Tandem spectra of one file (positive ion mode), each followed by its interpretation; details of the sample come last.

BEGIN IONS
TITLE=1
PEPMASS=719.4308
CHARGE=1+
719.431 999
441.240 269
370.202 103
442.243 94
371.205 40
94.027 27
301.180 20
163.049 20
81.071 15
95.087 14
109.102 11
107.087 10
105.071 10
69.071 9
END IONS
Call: By mass alone: 95.087 C7H11+, 81.071 C6H9+. Observed at 437 s.

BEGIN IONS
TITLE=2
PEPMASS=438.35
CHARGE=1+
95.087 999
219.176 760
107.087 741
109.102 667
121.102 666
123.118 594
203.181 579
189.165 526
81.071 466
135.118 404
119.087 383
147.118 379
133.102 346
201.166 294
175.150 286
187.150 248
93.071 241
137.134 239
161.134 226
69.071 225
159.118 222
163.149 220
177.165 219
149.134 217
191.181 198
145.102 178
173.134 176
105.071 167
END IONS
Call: By mass alone: 163.149 C12H19+, 149.134 C11H17+, 137.134 C10H17+, 109.102 C8H13+, 107.087 C8H11+, 95.087 C7H11+, 93.071 C7H9+, 81.071 C6H9+, 69.071 C5H9+. Observed at 436 s.

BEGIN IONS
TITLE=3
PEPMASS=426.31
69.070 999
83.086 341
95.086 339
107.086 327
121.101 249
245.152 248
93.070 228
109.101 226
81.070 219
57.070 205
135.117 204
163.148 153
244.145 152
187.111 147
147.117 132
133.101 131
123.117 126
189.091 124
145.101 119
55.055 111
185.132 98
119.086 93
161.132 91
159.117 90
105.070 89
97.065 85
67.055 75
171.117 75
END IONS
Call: By mass alone: 83.086 C6H11+, 69.070 C5H9+, 67.055 C5H7+, 57.070 C4H9+, 55.055 C4H7+. Observed at 433 s.

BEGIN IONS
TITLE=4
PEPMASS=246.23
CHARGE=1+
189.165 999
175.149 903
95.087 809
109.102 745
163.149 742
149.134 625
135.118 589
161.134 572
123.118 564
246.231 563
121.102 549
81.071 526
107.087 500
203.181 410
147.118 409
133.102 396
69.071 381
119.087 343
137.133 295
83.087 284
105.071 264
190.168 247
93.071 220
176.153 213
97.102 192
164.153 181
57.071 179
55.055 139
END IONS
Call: Ion formula probably C18H29+. What was isolated is the M+1 isotope of that ion. Observed at 439 s.

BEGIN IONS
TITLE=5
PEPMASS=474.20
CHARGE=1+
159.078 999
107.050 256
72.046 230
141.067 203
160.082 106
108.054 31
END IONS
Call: Ion formula probably C24H29N2O8+. What was isolated is the M+1 isotope of that ion. Observed at 437 s.

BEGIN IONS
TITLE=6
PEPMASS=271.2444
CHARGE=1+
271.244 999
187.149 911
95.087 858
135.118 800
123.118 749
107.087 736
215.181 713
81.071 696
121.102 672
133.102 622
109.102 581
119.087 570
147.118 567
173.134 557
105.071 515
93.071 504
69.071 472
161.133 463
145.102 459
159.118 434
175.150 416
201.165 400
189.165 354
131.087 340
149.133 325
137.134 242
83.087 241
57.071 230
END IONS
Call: By mass alone: 161.133 C12H17+, 149.133 C11H17+, 137.134 C10H17+, 109.102 C8H13+, 107.087 C8H11+, 95.087 C7H11+, 93.071 C7H9+, 83.087 C6H11+, 81.071 C6H9+, 69.071 C5H9+, 57.071 C4H9+. Observed at 438 s.

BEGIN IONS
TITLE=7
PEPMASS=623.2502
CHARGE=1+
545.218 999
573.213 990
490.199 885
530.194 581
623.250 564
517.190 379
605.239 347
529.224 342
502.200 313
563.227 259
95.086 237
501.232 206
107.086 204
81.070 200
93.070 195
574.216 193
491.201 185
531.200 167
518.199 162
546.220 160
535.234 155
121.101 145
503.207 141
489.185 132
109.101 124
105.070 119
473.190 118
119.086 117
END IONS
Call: By mass alone: 81.070 C6H9+. Observed at 433 s.

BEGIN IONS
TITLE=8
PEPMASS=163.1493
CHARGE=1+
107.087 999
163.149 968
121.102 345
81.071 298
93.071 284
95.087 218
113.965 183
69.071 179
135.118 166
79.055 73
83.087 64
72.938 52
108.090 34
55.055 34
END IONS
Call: By mass alone: 107.087 C8H11+, 95.087 C7H11+, 93.071 C7H9+, 83.087 C6H11+, 81.071 C6H9+, 79.055 C6H7+, 69.071 C5H9+. Observed at 439 s.

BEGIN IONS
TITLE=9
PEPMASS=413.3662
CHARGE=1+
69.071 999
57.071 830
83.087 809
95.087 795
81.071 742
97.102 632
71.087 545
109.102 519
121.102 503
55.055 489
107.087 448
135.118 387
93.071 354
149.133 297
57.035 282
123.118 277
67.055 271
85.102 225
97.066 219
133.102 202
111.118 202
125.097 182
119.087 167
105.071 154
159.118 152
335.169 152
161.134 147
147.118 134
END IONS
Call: By mass alone: 149.133 C11H17+, 111.118 C8H15+, 109.102 C8H13+, 107.087 C8H11+, 97.102 C7H13+, 95.087 C7H11+, 93.071 C7H9+, 85.102 C6H13+, 83.087 C6H11+, 81.071 C6H9+, 71.087 C5H11+, 69.071 C5H9+, 67.055 C5H7+, 57.071 C4H9+, 57.035 C3H5O+, 55.055 C4H7+. Observed at 439 s.

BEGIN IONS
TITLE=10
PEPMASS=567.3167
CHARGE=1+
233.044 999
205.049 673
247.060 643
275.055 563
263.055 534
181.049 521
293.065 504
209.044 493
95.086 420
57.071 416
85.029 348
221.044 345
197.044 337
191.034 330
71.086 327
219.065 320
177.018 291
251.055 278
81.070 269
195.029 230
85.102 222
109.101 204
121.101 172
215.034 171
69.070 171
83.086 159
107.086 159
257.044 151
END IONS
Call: By mass alone: 85.102 C6H13+, 83.086 C6H11+, 81.070 C6H9+, 71.086 C5H11+, 69.070 C5H9+, 57.071 C4H9+. Observed at 433 s.

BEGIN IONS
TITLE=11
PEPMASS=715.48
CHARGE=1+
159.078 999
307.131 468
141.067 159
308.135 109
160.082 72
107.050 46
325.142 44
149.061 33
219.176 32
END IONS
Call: [M+NH4]+ of C40H60N2O8; best candidate, uncertain: Antioxidant 697, CC(C)(C)c1cc(CCC(=O)OCCNC(=O)C(=O)NCCOC(=O)CCc2cc(C(C)(C)C)c(O)c(C(C)(C)C)c2)cc(C(C)(C)C)c1O. What was isolated is the M+1 isotope of that ion. Observed at 437 s.

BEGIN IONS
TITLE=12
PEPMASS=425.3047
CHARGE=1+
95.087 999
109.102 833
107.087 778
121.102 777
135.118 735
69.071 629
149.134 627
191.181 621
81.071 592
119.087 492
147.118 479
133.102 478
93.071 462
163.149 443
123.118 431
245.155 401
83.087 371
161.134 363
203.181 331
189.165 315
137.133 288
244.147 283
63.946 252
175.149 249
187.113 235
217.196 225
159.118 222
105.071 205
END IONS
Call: By mass alone: 163.149 C12H19+, 149.134 C11H17+, 137.133 C10H17+, 109.102 C8H13+, 107.087 C8H11+, 105.071 C8H9+, 95.087 C7H11+, 93.071 C7H9+, 83.087 C6H11+, 81.071 C6H9+, 69.071 C5H9+. Observed at 434 s.

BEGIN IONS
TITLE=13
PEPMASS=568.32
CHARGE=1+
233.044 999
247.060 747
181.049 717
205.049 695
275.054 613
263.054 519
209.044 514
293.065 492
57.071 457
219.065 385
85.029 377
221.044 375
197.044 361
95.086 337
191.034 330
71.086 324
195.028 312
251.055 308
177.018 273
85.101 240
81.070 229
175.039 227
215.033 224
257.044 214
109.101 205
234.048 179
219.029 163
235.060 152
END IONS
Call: Ion formula probably C30H47O10+. What was isolated is the M+1 isotope of that ion. Observed at 433 s.

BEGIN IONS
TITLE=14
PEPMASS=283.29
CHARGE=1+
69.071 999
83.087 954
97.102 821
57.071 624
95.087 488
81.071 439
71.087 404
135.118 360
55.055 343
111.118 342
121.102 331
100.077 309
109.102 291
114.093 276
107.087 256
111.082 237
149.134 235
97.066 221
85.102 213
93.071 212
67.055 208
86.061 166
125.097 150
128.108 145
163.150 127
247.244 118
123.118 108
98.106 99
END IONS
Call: By mass alone: 83.087 C6H11+, 81.071 C6H9+, 71.087 C5H11+, 69.071 C5H9+, 67.055 C5H7+, 57.071 C4H9+, 55.055 C4H7+. Observed at 436 s.

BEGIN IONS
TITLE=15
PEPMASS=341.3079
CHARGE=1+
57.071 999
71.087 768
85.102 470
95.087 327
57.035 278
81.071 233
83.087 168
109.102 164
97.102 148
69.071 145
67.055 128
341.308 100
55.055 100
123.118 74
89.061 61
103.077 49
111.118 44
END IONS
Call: By mass alone: 109.102 C8H13+, 97.102 C7H13+, 95.087 C7H11+, 89.061 C4H9O2+, 85.102 C6H13+, 83.087 C6H11+, 81.071 C6H9+, 71.087 C5H11+, 69.071 C5H9+, 67.055 C5H7+, 57.071 C4H9+, 57.035 C3H5O+, 55.055 C4H7+. Observed at 438 s.

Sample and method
Source: Euphorbiaceae
MS platform: Q-Exactive Plus
Preparation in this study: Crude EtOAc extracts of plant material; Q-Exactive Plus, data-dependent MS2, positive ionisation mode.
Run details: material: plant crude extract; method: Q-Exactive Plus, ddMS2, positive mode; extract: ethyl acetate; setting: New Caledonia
Title: New Caledonian Euphorbiaceae part1
Keywords: euphorbiaceae, new-caledonia
Accession: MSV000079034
